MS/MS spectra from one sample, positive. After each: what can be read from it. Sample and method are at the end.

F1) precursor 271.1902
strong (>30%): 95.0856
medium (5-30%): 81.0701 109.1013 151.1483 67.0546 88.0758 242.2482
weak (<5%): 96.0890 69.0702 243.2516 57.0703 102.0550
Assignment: Ion C15H27O4+, likely [M+H]+ of C15H26O4; structure open. (p = 0.89). RT 6.2 min.
Fragment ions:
- 67.0546 = C5H7+
- 81.0701 = C6H9+
- 95.0856 = C7H11+
- 109.1013 = C8H13+
- 151.1483 = C11H19+

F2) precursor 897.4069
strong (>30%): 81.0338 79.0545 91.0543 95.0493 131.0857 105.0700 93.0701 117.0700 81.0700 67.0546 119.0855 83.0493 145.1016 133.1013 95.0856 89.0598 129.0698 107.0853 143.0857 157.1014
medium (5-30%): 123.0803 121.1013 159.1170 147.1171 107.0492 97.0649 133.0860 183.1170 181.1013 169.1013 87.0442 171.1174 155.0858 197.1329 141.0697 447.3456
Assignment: By mass alone: 171.1174 C13H15+, 169.1013 C13H13+, 159.1170 C12H15+, 157.1014 C12H13+, 155.0858 C12H11+, 147.1171 C11H15+, 145.1016 C11H13+, 143.0857 C11H11+, 141.0697 C11H9+, 131.0857 C10H11+, 129.0698 C10H9+, 123.0803 C8H11O+, 121.1013 C9H13+, 119.0855 C9H11+, 117.0700 C9H9+, 107.0853 C8H11+, 107.0492 C7H7O+, 105.0700 C8H9+, 97.0649 C6H9O+, 95.0856 C7H11+, 95.0493 C6H7O+, 93.0701 C7H9+, 91.0543 C7H7+, 89.0598 C4H9O2+, 87.0442 C4H7O2+, 83.0493 C5H7O+, 81.0700 C6H9+, 81.0338 C5H5O+, 79.0545 C6H7+, 67.0546 C5H7+. No formula scored well. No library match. RT 6.2 min.

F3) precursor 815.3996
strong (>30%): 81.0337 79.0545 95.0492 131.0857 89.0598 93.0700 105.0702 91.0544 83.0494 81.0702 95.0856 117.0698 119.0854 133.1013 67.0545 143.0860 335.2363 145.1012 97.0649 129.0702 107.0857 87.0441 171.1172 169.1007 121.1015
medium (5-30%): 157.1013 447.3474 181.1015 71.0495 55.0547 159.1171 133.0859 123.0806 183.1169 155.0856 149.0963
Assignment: By mass alone: 171.1172 C13H15+, 169.1007 C13H13+, 159.1171 C12H15+, 157.1013 C12H13+, 155.0856 C12H11+, 149.0963 C10H13O+, 145.1012 C11H13+, 143.0860 C11H11+, 131.0857 C10H11+, 129.0702 C10H9+, 123.0806 C8H11O+, 121.1015 C9H13+, 119.0854 C9H11+, 117.0698 C9H9+, 107.0857 C8H11+, 105.0702 C8H9+, 97.0649 C6H9O+, 95.0856 C7H11+, 95.0492 C6H7O+, 93.0700 C7H9+, 91.0544 C7H7+, 89.0598 C4H9O2+, 87.0441 C4H7O2+, 83.0494 C5H7O+, 81.0702 C6H9+, 81.0337 C5H5O+, 79.0545 C6H7+, 71.0495 C4H7O+, 67.0545 C5H7+, 55.0547 C4H7+. No formula scored well. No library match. RT 6.2 min.

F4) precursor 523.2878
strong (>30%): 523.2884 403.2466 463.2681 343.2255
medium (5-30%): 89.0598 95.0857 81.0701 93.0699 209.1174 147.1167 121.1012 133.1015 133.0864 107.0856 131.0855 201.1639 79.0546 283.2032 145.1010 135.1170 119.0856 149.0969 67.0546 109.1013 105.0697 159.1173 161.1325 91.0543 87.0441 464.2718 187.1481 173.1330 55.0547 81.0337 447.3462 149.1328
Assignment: Ion C26H44NaO9+, likely [M+Na]+ of C26H44O9; structure open. (p = 0.88). RT 6.2 min.
Fragment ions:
- 55.0547 = C4H7+
- 67.0546 = C5H7+
- 79.0546 = C6H7+
- 81.0337 = C5H5O+
- 81.0701 = C6H9+
- 87.0441 = C4H7O2+
- 89.0598 = C4H9O2+
- 91.0543 = C7H7+
- 93.0699 = C7H9+
- 95.0857 = C7H11+
- 105.0697 = C8H9+
- 107.0856 = C8H11+
- 109.1013 = C8H13+
- 119.0856 = C9H11+
- 121.1012 = C9H13+
- 131.0855 = C10H11+
- 135.1170 = C10H15+
- 145.1010 = C11H13+
- 147.1167 = C11H15+
- 149.0969 = C10H13O+
- 149.1328 = C11H17+
- 159.1173 = C12H15+
- 161.1325 = C12H17+
- 173.1330 = C13H17+
- 187.1481 = C14H19+
- 201.1639 = C15H21+
- 209.1174 = C12H17O3+
- 283.2032 = C18H28NaO+
- 343.2255 = C20H32NaO3+
- 463.2681 = C24H40NaO7+
- 523.2884 = precursor

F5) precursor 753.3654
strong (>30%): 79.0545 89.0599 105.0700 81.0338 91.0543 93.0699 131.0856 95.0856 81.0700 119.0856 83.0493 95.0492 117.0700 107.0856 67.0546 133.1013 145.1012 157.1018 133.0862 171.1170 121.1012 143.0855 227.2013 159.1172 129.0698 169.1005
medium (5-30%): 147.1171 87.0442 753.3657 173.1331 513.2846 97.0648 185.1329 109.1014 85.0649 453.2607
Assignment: Ion C36H58NaO15+, likely [M+Na]+ of C36H58O15; structure open. Another ion of the same compound would help confirm this. (p = 0.73). RT 6.2 min.
Fragment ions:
- 67.0546 = C5H7+
- 79.0545 = C6H7+
- 81.0338 = C5H5O+
- 81.0700 = C6H9+
- 83.0493 = C5H7O+
- 85.0649 = C5H9O+
- 87.0442 = C4H7O2+
- 89.0599 = C4H9O2+
- 91.0543 = C7H7+
- 93.0699 = C7H9+
- 95.0492 = C6H7O+
- 95.0856 = C7H11+
- 97.0648 = C6H9O+
- 105.0700 = C8H9+
- 107.0856 = C8H11+
- 109.1014 = C8H13+
- 117.0700 = C9H9+
- 119.0856 = C9H11+
- 121.1012 = C9H13+
- 129.0698 = C10H9+
- 131.0856 = C10H11+
- 143.0855 = C11H11+
- 145.1012 = C11H13+
- 147.1171 = C11H15+
- 157.1018 = C12H13+
- 159.1172 = C12H15+
- 169.1005 = C13H13+
- 171.1170 = C13H15+
- 173.1331 = C13H17+
- 185.1329 = C14H17+
- 227.2013 = C14H27O2+
- 453.2607 = C26H38NaO5+
- 513.2846 = C28H42NaO7+
- 753.3657 = precursor

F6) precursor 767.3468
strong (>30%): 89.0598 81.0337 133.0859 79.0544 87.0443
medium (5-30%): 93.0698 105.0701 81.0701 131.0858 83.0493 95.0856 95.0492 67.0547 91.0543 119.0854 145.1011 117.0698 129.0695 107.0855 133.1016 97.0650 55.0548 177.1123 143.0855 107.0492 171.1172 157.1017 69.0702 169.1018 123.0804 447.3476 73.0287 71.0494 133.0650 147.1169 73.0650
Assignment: By mass alone: 171.1172 C13H15+, 169.1018 C13H13+, 157.1017 C12H13+, 147.1169 C11H15+, 145.1011 C11H13+, 143.0855 C11H11+, 131.0858 C10H11+, 129.0695 C10H9+, 123.0804 C8H11O+, 119.0854 C9H11+, 117.0698 C9H9+, 107.0855 C8H11+, 107.0492 C7H7O+, 105.0701 C8H9+, 97.0650 C6H9O+, 95.0856 C7H11+, 95.0492 C6H7O+, 93.0698 C7H9+, 91.0543 C7H7+, 89.0598 C4H9O2+, 87.0443 C4H7O2+, 83.0493 C5H7O+, 81.0701 C6H9+, 81.0337 C5H5O+, 79.0544 C6H7+, 73.0650 C4H9O+, 73.0287 C3H5O2+, 71.0494 C4H7O+, 69.0702 C5H9+, 67.0547 C5H7+, 55.0548 C4H7+. No formula scored well. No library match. RT 6.2 min.

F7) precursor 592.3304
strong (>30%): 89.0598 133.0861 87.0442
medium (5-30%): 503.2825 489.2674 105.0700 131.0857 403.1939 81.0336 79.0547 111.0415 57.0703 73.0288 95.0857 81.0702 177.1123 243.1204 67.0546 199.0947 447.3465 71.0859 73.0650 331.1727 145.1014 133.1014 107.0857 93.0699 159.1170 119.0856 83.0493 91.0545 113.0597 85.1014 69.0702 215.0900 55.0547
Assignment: Ion formula probably C28H50NO12+. The call may need more than this one scan. (p = 0.54). RT 6.2 min.
Fragment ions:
- 55.0547 = C4H7+
- 57.0703 = C4H9+
- 67.0546 = C5H7+
- 69.0702 = C5H9+
- 71.0859 = C5H11+
- 73.0288 = C3H5O2+
- 73.0650 = C4H9O+
- 79.0547 = C6H7+
- 81.0336 = C5H5O+
- 81.0702 = C6H9+
- 83.0493 = C5H7O+
- 85.1014 = C6H13+
- 87.0442 = C4H7O2+
- 89.0598 = C4H9O2+
- 91.0545 = C7H7+
- 93.0699 = C7H9+
- 95.0857 = C7H11+
- 105.0700 = C8H9+
- 107.0857 = C8H11+
- 113.0597 = C6H9O2+
- 119.0856 = C9H11+
- 131.0857 = C10H11+
- 145.1014 = C11H13+
- 159.1170 = C12H15+
- 177.1123 = C8H17O4+

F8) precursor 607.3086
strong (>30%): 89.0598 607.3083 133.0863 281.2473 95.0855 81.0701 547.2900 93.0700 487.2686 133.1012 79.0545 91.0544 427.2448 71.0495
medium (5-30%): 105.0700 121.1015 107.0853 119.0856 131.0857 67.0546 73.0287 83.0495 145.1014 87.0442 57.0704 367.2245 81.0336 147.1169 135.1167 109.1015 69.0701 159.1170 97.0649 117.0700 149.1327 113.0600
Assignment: Losses from the precursor: C2H4O2 to 547.2900, C6H12O6 to 427.2448. By mass alone: 159.1170 C12H15+, 149.1327 C11H17+, 147.1169 C11H15+, 145.1014 C11H13+, 135.1167 C10H15+, 131.0857 C10H11+, 121.1015 C9H13+, 119.0856 C9H11+, 117.0700 C9H9+, 113.0600 C6H9O2+, 109.1015 C8H13+, 107.0853 C8H11+, 105.0700 C8H9+, 97.0649 C6H9O+, 95.0855 C7H11+, 93.0700 C7H9+, 91.0544 C7H7+, 89.0598 C4H9O2+, 87.0442 C4H7O2+, 83.0495 C5H7O+, 81.0701 C6H9+, 81.0336 C5H5O+, 79.0545 C6H7+, 73.0287 C3H5O2+, 71.0495 C4H7O+, 69.0701 C5H9+, 67.0546 C5H7+, 57.0704 C4H9+. Tentative formulas, best first: C30H48NaO11+ (100% of fragment height). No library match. RT 6.2 min.

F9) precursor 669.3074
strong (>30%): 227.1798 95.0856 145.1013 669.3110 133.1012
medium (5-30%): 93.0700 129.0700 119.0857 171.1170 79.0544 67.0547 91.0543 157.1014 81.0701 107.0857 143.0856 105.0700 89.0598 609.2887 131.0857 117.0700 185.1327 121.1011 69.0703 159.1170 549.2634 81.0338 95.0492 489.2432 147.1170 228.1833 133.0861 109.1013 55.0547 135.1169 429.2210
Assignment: Losses from the precursor: C2H4O2 to 609.2887. By mass alone: 171.1170 C13H15+, 159.1170 C12H15+, 157.1014 C12H13+, 147.1170 C11H15+, 145.1013 C11H13+, 143.0856 C11H11+, 135.1169 C10H15+, 131.0857 C10H11+, 129.0700 C10H9+, 121.1011 C9H13+, 119.0857 C9H11+, 117.0700 C9H9+, 109.1013 C8H13+, 107.0857 C8H11+, 105.0700 C8H9+, 95.0856 C7H11+, 95.0492 C6H7O+, 93.0700 C7H9+, 91.0543 C7H7+, 89.0598 C4H9O2+, 81.0701 C6H9+, 81.0338 C5H5O+, 79.0544 C6H7+, 69.0703 C5H9+, 67.0547 C5H7+, 55.0547 C4H7+. Tentative formulas, best first: C28H49N2O16+ (100% of fragment height); C40H45O9+ (96% of fragment height). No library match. RT 6.2 min.

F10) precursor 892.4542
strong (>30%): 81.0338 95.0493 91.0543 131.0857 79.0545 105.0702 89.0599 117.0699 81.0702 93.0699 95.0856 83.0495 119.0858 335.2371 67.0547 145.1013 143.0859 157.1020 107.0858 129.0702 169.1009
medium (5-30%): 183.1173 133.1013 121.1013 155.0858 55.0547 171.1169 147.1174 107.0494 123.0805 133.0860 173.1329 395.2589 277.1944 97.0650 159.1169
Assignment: By mass alone: 173.1329 C13H17+, 171.1169 C13H15+, 169.1009 C13H13+, 159.1169 C12H15+, 157.1020 C12H13+, 155.0858 C12H11+, 147.1174 C11H15+, 145.1013 C11H13+, 143.0859 C11H11+, 131.0857 C10H11+, 129.0702 C10H9+, 123.0805 C8H11O+, 121.1013 C9H13+, 119.0858 C9H11+, 117.0699 C9H9+, 107.0858 C8H11+, 107.0494 C7H7O+, 105.0702 C8H9+, 97.0650 C6H9O+, 95.0856 C7H11+, 95.0493 C6H7O+, 93.0699 C7H9+, 91.0543 C7H7+, 89.0599 C4H9O2+, 83.0495 C5H7O+, 81.0702 C6H9+, 81.0338 C5H5O+, 79.0545 C6H7+, 67.0547 C5H7+, 55.0547 C4H7+. No formula scored well. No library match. RT 6.2 min.

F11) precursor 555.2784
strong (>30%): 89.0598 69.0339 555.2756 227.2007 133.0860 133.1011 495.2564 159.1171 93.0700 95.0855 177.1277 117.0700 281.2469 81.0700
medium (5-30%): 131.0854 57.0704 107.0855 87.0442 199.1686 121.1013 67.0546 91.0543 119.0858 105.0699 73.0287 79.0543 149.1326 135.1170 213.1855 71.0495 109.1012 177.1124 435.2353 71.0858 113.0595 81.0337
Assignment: Ion formula probably C26H44NaO11+. Another ion of the same compound would help confirm this. (p = 0.70). RT 6.2 min.
Fragment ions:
- 57.0704 = C4H9+
- 67.0546 = C5H7+
- 69.0339 = C4H5O+
- 71.0495 = C4H7O+
- 71.0858 = C5H11+
- 73.0287 = C3H5O2+
- 79.0543 = C6H7+
- 81.0337 = C5H5O+
- 81.0700 = C6H9+
- 87.0442 = C4H7O2+
- 89.0598 = C4H9O2+
- 91.0543 = C7H7+
- 93.0700 = C7H9+
- 95.0855 = C7H11+
- 105.0699 = C8H9+
- 107.0855 = C8H11+
- 109.1012 = C8H13+
- 113.0595 = C6H9O2+
- 117.0700 = C9H9+
- 119.0858 = C9H11+
- 121.1013 = C9H13+
- 131.0854 = C10H11+
- 135.1170 = C10H15+
- 149.1326 = C11H17+
- 159.1171 = C12H15+
- 177.1124 = C8H17O4+
- 177.1277 = C12H17O+
- 199.1686 = C12H23O2+
- 213.1855 = C13H25O2+
- 227.2007 = C14H27O2+
- 281.2469 = C18H33O2+
- 435.2353 = C22H36NaO7+
- 495.2564 = C24H40NaO9+
- 555.2756 = precursor

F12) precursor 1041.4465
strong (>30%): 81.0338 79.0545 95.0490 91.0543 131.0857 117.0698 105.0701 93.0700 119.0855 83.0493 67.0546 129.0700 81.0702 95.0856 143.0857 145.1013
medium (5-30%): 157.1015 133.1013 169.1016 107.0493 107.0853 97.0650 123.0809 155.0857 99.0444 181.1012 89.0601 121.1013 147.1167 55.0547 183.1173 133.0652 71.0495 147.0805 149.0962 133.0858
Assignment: By mass alone: 169.1016 C13H13+, 157.1015 C12H13+, 155.0857 C12H11+, 149.0962 C10H13O+, 147.1167 C11H15+, 145.1013 C11H13+, 143.0857 C11H11+, 131.0857 C10H11+, 129.0700 C10H9+, 123.0809 C8H11O+, 121.1013 C9H13+, 119.0855 C9H11+, 117.0698 C9H9+, 107.0853 C8H11+, 107.0493 C7H7O+, 105.0701 C8H9+, 99.0444 C5H7O2+, 97.0650 C6H9O+, 95.0856 C7H11+, 95.0490 C6H7O+, 93.0700 C7H9+, 91.0543 C7H7+, 89.0601 C4H9O2+, 83.0493 C5H7O+, 81.0702 C6H9+, 81.0338 C5H5O+, 79.0545 C6H7+, 71.0495 C4H7O+, 67.0546 C5H7+, 55.0547 C4H7+. No formula scored well. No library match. RT 6.2 min.

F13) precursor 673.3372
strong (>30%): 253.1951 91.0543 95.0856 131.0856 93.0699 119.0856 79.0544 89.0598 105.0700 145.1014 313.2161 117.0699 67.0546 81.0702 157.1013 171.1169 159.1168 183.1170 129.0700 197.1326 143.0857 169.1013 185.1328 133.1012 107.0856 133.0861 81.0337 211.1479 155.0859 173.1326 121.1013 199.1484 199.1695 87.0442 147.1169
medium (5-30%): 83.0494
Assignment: By mass alone: 173.1326 C13H17+, 171.1169 C13H15+, 169.1013 C13H13+, 159.1168 C12H15+, 157.1013 C12H13+, 155.0859 C12H11+, 147.1169 C11H15+, 145.1014 C11H13+, 143.0857 C11H11+, 131.0856 C10H11+, 129.0700 C10H9+, 121.1013 C9H13+, 119.0856 C9H11+, 117.0699 C9H9+, 107.0856 C8H11+, 105.0700 C8H9+, 95.0856 C7H11+, 93.0699 C7H9+, 91.0543 C7H7+, 89.0598 C4H9O2+, 87.0442 C4H7O2+, 83.0494 C5H7O+, 81.0702 C6H9+, 81.0337 C5H5O+, 79.0544 C6H7+, 67.0546 C5H7+. Tentative formulas, best first: C40H49O9+ (100% of fragment height). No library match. RT 6.2 min.

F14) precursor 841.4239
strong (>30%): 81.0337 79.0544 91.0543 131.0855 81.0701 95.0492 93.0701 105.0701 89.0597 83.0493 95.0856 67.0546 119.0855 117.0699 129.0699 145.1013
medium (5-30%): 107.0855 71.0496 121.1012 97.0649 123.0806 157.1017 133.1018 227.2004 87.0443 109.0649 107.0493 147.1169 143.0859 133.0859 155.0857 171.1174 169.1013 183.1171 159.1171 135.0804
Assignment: By mass alone: 171.1174 C13H15+, 169.1013 C13H13+, 159.1171 C12H15+, 157.1017 C12H13+, 155.0857 C12H11+, 147.1169 C11H15+, 145.1013 C11H13+, 143.0859 C11H11+, 135.0804 C9H11O+, 131.0855 C10H11+, 129.0699 C10H9+, 123.0806 C8H11O+, 121.1012 C9H13+, 119.0855 C9H11+, 117.0699 C9H9+, 109.0649 C7H9O+, 107.0855 C8H11+, 107.0493 C7H7O+, 105.0701 C8H9+, 97.0649 C6H9O+, 95.0856 C7H11+, 95.0492 C6H7O+, 93.0701 C7H9+, 91.0543 C7H7+, 89.0597 C4H9O2+, 87.0443 C4H7O2+, 83.0493 C5H7O+, 81.0701 C6H9+, 81.0337 C5H5O+, 79.0544 C6H7+, 71.0496 C4H7O+, 67.0546 C5H7+. No formula scored well. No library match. RT 6.2 min.

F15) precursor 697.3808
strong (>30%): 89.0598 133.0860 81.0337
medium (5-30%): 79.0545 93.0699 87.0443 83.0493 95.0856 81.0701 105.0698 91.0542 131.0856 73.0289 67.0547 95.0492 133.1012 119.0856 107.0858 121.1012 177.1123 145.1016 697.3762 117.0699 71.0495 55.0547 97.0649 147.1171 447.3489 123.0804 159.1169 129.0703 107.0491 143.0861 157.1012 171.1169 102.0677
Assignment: By mass alone: 171.1169 C13H15+, 159.1169 C12H15+, 157.1012 C12H13+, 147.1171 C11H15+, 145.1016 C11H13+, 143.0861 C11H11+, 131.0856 C10H11+, 129.0703 C10H9+, 123.0804 C8H11O+, 121.1012 C9H13+, 119.0856 C9H11+, 117.0699 C9H9+, 107.0858 C8H11+, 107.0491 C7H7O+, 105.0698 C8H9+, 97.0649 C6H9O+, 95.0856 C7H11+, 95.0492 C6H7O+, 93.0699 C7H9+, 91.0542 C7H7+, 89.0598 C4H9O2+, 87.0443 C4H7O2+, 83.0493 C5H7O+, 81.0701 C6H9+, 81.0337 C5H5O+, 79.0545 C6H7+, 73.0289 C3H5O2+, 71.0495 C4H7O+, 67.0547 C5H7+, 55.0547 C4H7+. Tentative formulas, best first: C36H57O13+ (100% of fragment height). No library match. RT 6.2 min.

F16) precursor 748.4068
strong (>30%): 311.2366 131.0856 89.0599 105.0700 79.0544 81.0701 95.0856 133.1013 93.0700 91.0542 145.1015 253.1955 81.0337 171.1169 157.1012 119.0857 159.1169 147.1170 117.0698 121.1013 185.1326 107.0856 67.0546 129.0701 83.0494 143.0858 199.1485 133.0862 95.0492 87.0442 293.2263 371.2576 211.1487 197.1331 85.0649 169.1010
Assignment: Ion C36H62NO15+, likely [M+NH4]+ of C36H58O15; structure open. (p = 0.79). RT 6.2 min.
Fragment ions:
- 67.0546 = C5H7+
- 79.0544 = C6H7+
- 81.0337 = C5H5O+
- 81.0701 = C6H9+
- 83.0494 = C5H7O+
- 85.0649 = C5H9O+
- 87.0442 = C4H7O2+
- 89.0599 = C4H9O2+
- 91.0542 = C7H7+
- 93.0700 = C7H9+
- 95.0492 = C6H7O+
- 95.0856 = C7H11+
- 105.0700 = C8H9+
- 107.0856 = C8H11+
- 117.0698 = C9H9+
- 119.0857 = C9H11+
- 121.1013 = C9H13+
- 129.0701 = C10H9+
- 131.0856 = C10H11+
- 143.0858 = C11H11+
- 145.1015 = C11H13+
- 147.1170 = C11H15+
- 157.1012 = C12H13+
- 159.1169 = C12H15+
- 169.1010 = C13H13+
- 171.1169 = C13H15+
- 185.1326 = C14H17+
- 197.1331 = C15H17+
- 199.1485 = C15H19+
- 211.1487 = C16H19+
- 253.1955 = C19H25+
- 293.2263 = C22H29+
- 311.2366 = C22H31O+
- 371.2576 = C24H35O3+

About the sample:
Species: Homo sapiens
Mass spectrometer: Q Exactive
Method: C18 RP-UHPLC Q Exactive positive
Extract: 90% methanol
Swab type: S1
Material: feces
Data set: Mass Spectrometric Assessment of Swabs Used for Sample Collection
